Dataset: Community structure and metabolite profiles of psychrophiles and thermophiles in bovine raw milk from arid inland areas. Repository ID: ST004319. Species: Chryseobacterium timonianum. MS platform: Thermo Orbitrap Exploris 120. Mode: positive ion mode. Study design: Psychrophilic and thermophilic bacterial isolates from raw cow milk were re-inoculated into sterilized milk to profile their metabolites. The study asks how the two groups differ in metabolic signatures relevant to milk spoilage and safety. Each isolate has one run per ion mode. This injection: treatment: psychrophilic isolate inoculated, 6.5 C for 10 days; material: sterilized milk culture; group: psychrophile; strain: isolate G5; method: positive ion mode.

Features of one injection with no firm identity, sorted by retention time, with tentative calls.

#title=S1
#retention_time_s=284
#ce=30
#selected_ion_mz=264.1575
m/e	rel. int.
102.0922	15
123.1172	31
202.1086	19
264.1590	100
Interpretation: Best ion formula, uncertain: C13H23NNaO3+. Another ion of the same compound would help confirm this. Estimated probability 0.87.
Peak formulas, by exact mass: 102.0922 C5H12NO+; 123.1172 C9H15+; 264.1590 C13H23NNaO3+ (precursor)

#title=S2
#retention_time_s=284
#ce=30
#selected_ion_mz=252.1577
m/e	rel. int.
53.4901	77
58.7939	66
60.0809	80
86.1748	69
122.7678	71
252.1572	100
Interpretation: The ion is C12H23NNaO3+. Another ion of the same compound would help confirm this. Much of the strong signal is not assigned to this ion.

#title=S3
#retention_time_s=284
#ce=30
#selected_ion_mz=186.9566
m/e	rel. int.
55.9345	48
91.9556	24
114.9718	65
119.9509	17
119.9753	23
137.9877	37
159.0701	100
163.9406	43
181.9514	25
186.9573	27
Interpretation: Likely inorganic or metal-containing ion. Estimated probability 0.80.

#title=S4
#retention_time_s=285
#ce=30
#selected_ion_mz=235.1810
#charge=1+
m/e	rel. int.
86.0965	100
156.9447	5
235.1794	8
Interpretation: C14H23N2O+; most likely C14H22N2O as [M+H]+. No structure assigned. This scan alone may not settle the call. Estimated probability 0.92.
Peak formulas, by exact mass: 86.0965 C5H12N+; 235.1794 C14H23N2O+ (precursor)

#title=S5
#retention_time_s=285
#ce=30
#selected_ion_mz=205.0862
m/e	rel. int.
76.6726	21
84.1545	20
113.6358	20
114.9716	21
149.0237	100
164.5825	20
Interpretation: The ion is C12H13O3+. This scan alone may not settle the call. Much of the strong signal is not assigned to this ion.

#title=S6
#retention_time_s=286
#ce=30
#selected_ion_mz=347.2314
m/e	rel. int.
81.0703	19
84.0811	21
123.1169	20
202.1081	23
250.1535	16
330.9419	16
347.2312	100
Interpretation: Best ion formula, uncertain: C18H32N2NaO3+. Another ion of the same compound would help confirm this. Estimated probability 0.89. The spectrum may be mixed.
Peak formulas, by exact mass: 81.0703 C6H9+; 84.0811 C5H10N+; 123.1169 C9H15+; 202.1081 C10H15N2NaO+•; 347.2312 C18H32N2NaO3+ (precursor)

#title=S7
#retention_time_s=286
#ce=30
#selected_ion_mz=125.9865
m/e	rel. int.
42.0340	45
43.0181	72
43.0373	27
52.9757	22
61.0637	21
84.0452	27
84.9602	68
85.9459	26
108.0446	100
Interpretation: Likely inorganic or metal-containing ion. This scan alone may not settle the call. Estimated probability 0.78.

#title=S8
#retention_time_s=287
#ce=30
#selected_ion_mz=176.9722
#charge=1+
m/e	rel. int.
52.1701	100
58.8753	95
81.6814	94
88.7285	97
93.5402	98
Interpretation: Likely inorganic or metal-containing ion. This scan alone may not settle the call. Estimated probability 0.78.

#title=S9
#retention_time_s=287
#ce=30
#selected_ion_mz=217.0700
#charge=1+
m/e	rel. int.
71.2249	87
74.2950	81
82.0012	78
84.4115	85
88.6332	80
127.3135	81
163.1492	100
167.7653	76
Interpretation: The ion is C8H10N4NaO2+. Another ion of the same compound would help confirm this. The spectrum may be mixed.

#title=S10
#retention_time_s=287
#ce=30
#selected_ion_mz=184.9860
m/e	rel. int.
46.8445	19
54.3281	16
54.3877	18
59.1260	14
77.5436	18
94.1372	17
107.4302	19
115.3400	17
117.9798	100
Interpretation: Likely inorganic or metal-containing ion. This scan alone may not settle the call. Estimated probability 0.78. The spectrum may be mixed.

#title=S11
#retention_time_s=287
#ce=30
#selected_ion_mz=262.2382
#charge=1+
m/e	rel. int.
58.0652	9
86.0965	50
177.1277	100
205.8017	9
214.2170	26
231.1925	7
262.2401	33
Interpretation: Best ion formula, uncertain: C14H32NO3+. The spectrum may be mixed.

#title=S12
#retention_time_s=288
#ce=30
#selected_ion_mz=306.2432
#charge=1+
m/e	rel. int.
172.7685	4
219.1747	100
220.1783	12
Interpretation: The ion is C19H32NO2+. Class: Benzene and substituted derivatives. Estimated probability 1.00.
Peak formulas, by exact mass: 219.1747 C15H23O+ (C4H9NO lost)

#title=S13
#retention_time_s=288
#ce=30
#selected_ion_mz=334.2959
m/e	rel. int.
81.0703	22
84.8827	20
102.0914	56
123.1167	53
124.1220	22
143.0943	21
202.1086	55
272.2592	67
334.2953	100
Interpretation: [M+H]+ of C18H39NO4; a weak lead is 2-[2-[decyl-[2-(2-hydroxyethoxy)ethyl]amino]ethoxy]ethanol, CCCCCCCCCCN(CCOCCO)CCOCCO or something close to it. Class: Organonitrogen compounds. This scan alone may not settle the call. Estimated probability 0.69. The spectrum may be mixed.
Peak formulas, by exact mass: 81.0703 C6H9+; 102.0914 C5H12NO+; 123.1167 C9H15+; 272.2592 C16H34NO2+ (C2H6O2 lost); 334.2953 C18H40NO4+ (precursor)
Possible structures for C18H39NO4 [M+H]+ (probability): 2-[2-[decyl-[2-(2-hydroxyethoxy)ethyl]amino]ethoxy]ethanol, CCCCCCCCCCN(CCOCCO)CCOCCO 0.69; not listed 0.31

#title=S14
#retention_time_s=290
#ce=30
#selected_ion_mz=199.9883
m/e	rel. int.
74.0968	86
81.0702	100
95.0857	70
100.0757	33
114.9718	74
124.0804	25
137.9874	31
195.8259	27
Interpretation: Reads as iron adduct ion (FeC5H8N2O3+). This scan alone may not settle the call. Estimated probability 0.93. The spectrum may be mixed.

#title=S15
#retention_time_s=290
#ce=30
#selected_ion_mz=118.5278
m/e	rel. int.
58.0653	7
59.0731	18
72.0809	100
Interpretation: Unassigned. The spectrum may be mixed.

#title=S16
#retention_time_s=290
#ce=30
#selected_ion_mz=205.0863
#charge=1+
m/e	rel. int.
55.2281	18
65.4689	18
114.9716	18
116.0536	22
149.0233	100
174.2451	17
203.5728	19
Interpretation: The ion is C12H13O3+. Much of the strong signal is not assigned to this ion.

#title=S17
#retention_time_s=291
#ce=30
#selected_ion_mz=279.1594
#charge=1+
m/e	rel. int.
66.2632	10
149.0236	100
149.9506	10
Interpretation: [M+H]+ of C16H22O4; a weak lead is Dibutyl phthalate, CCCCOC(=O)c1ccccc1C(=O)OCCCC or something close to it. Class: Benzene and substituted derivatives. This scan alone may not settle the call. Estimated probability 0.54.
Peak formulas, by exact mass: 149.0236 C8H5O3+
Possible structures for C16H22O4 [M+H]+ (probability): Dibutyl phthalate, CCCCOC(=O)c1ccccc1C(=O)OCCCC 0.39; Diisobutyl phthalate, CC(C)COC(=O)c1ccccc1C(=O)OCC(C)C 0.08; Octyl hydrogen phthalate, CCCCCCCCOC(=O)c1ccccc1C(=O)O 0.05; MEHP, CCCCC(CC)COC(=O)c1ccccc1C(=O)O 0.04; not listed 0.44

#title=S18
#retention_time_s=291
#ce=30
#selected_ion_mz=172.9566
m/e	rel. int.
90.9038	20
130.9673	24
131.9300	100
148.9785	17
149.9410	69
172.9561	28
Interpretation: Likely inorganic or metal-containing ion. Estimated probability 0.80. The spectrum may be mixed.

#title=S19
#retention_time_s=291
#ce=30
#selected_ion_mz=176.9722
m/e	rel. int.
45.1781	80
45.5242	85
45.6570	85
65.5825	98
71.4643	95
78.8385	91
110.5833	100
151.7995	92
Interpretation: Likely inorganic or metal-containing ion. This scan alone may not settle the call. Estimated probability 0.78.

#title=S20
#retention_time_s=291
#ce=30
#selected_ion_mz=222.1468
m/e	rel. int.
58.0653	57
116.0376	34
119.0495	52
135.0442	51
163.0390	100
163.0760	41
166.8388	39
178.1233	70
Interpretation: The ion is C11H21NNaO2+. Another ion of the same compound would help confirm this.

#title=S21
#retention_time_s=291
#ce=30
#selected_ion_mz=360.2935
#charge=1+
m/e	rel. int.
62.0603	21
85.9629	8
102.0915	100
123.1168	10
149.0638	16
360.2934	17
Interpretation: Ranked ion formulas (unconfirmed): C20H42NO2S+, score 0.63. Top candidate: [M+H]+ of C20H41NO2S. Under C20H42NO2S+: main product ions: 149.0638 C6H13O2S+, 123.1168 C9H15+, 102.0915 C5H12NO+, 62.0603 C2H8NO+.

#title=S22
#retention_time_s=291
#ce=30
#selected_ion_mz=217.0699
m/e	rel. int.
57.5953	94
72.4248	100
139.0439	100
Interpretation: The ion is C8H10N4NaO2+. Another ion of the same compound would help confirm this.

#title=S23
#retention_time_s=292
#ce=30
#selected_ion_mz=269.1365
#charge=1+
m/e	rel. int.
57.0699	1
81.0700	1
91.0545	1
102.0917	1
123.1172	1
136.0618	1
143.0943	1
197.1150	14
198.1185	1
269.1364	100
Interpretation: Best ion formula, uncertain: C12H22NaO5+. Estimated probability 0.61.
Peak formulas, by exact mass: 57.0699 C4H9+; 81.0700 C6H9+; 91.0545 C7H7+; 123.1172 C9H15+; 197.1150 C9H18NaO3+ (C3H4O2 lost); 269.1364 C12H22NaO5+ (precursor)

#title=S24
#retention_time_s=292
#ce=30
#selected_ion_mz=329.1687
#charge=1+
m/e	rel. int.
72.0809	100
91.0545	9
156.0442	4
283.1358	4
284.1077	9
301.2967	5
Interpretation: C19H25N2OS+; most likely C19H24N2OS as [M+H]+. No structure assigned. Estimated probability 0.86.
Peak formulas, by exact mass: 72.0809 C4H10N+; 91.0545 C7H7+; 156.0442 C10H6NO+

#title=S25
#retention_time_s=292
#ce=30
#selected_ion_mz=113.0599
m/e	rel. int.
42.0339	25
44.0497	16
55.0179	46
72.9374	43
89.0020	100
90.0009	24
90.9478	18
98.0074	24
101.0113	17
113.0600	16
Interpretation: Best ion formula, uncertain: C6H9O2+. The call may need more than this one scan. Much of the strong signal is not assigned to this ion. The spectrum may be mixed.

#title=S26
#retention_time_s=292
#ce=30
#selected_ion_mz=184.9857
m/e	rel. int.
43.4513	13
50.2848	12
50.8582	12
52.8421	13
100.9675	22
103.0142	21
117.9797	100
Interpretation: Likely inorganic or metal-containing ion. This scan alone may not settle the call. Estimated probability 0.78.

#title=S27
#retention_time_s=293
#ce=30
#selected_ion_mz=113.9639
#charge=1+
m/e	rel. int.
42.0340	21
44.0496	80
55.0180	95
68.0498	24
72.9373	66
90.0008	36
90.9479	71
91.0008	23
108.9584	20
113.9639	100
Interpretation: Reads as iron adduct ion (FeC2H4NO+). Estimated probability 0.97.

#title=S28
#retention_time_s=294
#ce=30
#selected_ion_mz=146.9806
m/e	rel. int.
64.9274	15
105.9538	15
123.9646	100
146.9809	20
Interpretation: Reads as magnesium adduct ion (MgC2H4N2O2Cl+). Estimated probability 0.69.

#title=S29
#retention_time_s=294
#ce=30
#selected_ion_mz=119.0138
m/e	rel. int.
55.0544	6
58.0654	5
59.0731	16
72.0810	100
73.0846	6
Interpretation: No confident match or formula. The spectrum may be mixed.

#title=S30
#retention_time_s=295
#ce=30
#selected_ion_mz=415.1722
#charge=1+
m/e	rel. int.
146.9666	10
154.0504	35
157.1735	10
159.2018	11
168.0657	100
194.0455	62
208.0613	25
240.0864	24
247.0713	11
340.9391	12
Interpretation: Best ion formula, uncertain: C18H27N2O9+. Another ion of the same compound would help confirm this. Estimated probability 0.84.
Peak formulas, by exact mass: 154.0504 C7H8NO3+; 168.0657 C8H10NO3+; 194.0455 C9H8NO4+; 208.0613 C10H10NO4+; 240.0864 C11H14NO5+

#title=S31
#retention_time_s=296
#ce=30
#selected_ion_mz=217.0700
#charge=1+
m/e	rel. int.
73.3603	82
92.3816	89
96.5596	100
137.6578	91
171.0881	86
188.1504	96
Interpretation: The ion is C8H10N4NaO2+. Another ion of the same compound would help confirm this.

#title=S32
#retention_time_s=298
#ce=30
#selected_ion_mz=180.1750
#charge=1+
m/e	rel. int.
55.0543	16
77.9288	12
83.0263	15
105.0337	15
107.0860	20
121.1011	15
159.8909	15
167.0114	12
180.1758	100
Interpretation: The ion is C12H22N+. Possibly formed in the source.

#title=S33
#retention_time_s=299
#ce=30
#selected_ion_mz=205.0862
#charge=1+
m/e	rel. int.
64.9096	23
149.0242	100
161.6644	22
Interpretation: The ion is C12H13O3+. This scan alone may not settle the call. Estimated probability 0.95.
Peak formulas, by exact mass: 149.0242 C8H5O3+ (C4H8 lost)

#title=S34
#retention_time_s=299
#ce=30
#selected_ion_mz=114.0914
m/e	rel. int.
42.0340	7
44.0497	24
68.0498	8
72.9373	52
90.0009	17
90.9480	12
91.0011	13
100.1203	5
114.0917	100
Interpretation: C6H12NO+; most likely C6H11NO as [M+H]+. No structure assigned. The spectrum may be mixed.
